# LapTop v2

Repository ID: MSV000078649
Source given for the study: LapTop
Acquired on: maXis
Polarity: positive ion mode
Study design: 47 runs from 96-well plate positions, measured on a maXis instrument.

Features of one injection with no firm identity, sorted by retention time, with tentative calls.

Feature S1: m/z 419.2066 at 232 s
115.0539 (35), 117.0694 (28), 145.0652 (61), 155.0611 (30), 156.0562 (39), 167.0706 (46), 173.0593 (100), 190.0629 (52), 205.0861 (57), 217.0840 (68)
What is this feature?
Likely calcium adduct ion: CaC17H35N2O7+. (p = 0.56)

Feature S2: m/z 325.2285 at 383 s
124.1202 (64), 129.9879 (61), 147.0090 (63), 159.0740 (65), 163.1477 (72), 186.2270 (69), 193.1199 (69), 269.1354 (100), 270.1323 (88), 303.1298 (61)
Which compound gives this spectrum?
Best ion formula, uncertain: C21H29N2O+. The call may need more than this one scan. Much of the strong signal is not assigned to this ion.

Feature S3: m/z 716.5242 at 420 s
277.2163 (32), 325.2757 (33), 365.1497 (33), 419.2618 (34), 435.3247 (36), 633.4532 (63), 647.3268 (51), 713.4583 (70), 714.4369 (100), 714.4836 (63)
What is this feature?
Best ion formula, uncertain: C39H75NO8P+.

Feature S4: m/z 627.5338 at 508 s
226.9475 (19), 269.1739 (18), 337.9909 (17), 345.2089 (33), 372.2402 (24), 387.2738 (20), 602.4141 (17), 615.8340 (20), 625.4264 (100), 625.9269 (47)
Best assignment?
Best ion formula, uncertain: C41H71O4+.
